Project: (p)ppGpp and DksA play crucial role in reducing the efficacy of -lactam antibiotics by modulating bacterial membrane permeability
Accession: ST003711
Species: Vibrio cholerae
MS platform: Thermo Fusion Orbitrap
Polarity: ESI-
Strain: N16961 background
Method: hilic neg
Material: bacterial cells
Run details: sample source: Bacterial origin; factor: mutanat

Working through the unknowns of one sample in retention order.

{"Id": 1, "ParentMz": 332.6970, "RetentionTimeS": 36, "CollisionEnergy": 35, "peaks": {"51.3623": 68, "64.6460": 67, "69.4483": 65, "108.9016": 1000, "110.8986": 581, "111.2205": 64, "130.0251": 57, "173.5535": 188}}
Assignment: Likely inorganic or metal-containing ion. This scan alone may not settle the call. Estimated probability 0.78.

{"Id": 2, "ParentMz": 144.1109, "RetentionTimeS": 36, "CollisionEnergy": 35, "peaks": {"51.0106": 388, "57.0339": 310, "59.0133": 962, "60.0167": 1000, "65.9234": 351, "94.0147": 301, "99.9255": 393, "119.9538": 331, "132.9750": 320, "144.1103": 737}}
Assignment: Ion formula probably C8H15O2-. The selected precursor is its M+1 isotope peak.

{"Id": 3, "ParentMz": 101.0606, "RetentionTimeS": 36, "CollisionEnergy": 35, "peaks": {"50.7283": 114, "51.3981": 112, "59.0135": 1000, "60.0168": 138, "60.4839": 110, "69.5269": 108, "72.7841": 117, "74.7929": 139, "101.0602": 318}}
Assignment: Likely formula C5H10O2 ([M-H]-, ion C5H9O2-). Estimated probability 0.78.
Possible structures for C5H10O2 [M-H]- (probability): Propyl acetate, CCCOC(C)=O, p=0.11 | Isopropyl acetate, CC(=O)OC(C)C, p=0.11 | not listed, p=0.78
Peak assignments: 59.0135: C2H3O2- (C3H6 lost) | 101.0602: C5H9O2- precursor

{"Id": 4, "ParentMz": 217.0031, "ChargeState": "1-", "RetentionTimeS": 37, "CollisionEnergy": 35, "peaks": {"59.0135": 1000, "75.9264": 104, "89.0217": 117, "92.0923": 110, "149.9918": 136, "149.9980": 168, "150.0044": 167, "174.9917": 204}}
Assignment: Ranked ion formulas (unconfirmed): C4H11O6P2- (score 0.12, explains 27%). Losses from the precursor: C2H2O to 174.9917.

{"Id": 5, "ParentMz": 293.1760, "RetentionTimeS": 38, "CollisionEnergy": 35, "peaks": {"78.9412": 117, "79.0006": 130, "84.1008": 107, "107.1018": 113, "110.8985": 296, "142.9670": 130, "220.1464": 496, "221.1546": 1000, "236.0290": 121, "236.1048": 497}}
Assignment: The ion is C17H25O4-. This scan alone may not settle the call. Estimated probability 0.98.
Peak assignments: 220.1464: C14H20O2-• | 221.1546: C14H21O2- (C3H4O2 lost) | 236.1048: C13H16O4-•

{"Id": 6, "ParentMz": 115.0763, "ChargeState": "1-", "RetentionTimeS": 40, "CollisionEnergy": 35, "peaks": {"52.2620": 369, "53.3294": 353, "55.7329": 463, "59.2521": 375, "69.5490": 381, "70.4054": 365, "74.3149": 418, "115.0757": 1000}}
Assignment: Ion formula probably C6H11O2-. This scan alone may not settle the call. Much of the strong signal is not assigned to this ion.

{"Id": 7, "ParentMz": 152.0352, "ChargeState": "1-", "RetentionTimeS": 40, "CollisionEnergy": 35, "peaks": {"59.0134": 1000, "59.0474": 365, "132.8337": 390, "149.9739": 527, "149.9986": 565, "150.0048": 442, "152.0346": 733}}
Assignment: Ion formula probably C7H6NO3-. This scan alone may not settle the call. Much of the strong signal is not assigned to this ion.

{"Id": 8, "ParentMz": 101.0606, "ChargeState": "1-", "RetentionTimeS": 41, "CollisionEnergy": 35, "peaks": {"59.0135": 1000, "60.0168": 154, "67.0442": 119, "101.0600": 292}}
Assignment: Ion formula probably C5H9O2-. Estimated probability 0.68.
Peak assignments: 59.0135: C2H3O2- (C3H6 lost) | 101.0600: C5H9O2- precursor

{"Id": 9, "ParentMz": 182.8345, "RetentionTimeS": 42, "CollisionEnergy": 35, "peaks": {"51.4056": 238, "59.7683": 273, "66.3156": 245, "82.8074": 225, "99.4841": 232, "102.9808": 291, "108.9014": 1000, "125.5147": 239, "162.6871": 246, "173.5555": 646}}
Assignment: Likely inorganic or metal-containing ion. This scan alone may not settle the call. Estimated probability 0.78.

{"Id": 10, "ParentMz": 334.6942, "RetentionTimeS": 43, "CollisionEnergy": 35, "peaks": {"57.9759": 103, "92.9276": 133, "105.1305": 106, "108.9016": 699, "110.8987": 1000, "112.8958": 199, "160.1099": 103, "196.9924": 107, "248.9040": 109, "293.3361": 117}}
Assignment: Likely inorganic or metal-containing ion. Estimated probability 0.80.

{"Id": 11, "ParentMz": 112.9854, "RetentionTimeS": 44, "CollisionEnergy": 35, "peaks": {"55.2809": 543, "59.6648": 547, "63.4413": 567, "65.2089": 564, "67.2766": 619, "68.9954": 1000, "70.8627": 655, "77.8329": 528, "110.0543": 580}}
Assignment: The ion is C2F3O2-. This scan alone may not settle the call. Much of the strong signal is not assigned to this ion. The spectrum may be mixed.

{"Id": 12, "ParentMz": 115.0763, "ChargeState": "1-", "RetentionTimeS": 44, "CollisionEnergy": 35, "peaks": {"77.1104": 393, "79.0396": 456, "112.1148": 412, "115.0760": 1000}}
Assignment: Ion formula probably C6H11O2-. This scan alone may not settle the call. Much of the strong signal is not assigned to this ion.

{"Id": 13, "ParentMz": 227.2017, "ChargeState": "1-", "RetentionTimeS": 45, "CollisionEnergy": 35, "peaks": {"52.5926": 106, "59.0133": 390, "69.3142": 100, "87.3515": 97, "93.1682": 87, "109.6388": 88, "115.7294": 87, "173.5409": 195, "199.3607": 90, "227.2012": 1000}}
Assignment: The ion is C14H27O2-. This scan alone may not settle the call.

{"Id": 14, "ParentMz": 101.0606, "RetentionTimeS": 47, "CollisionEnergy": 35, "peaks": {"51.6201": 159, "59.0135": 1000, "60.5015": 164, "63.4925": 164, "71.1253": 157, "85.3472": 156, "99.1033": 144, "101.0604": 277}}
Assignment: Likely formula C5H10O2 ([M-H]-, ion C5H9O2-). This scan alone may not settle the call. Estimated probability 0.86.
Possible structures for C5H10O2 [M-H]- (probability): Propyl acetate, CCCOC(C)=O, p=0.14 | Isopropyl acetate, CC(=O)OC(C)C, p=0.05 | Methyl butyrate, CCCC(=O)OC, p=0.03 | not listed, p=0.78
Peak assignments: 59.0135: C2H3O2- (C3H6 lost) | 101.0604: C5H9O2- precursor

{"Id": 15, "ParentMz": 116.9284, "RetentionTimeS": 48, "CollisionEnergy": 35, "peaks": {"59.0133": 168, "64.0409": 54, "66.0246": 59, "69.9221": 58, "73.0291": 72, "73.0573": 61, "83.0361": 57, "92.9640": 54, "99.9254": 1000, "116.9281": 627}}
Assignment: Unassigned.
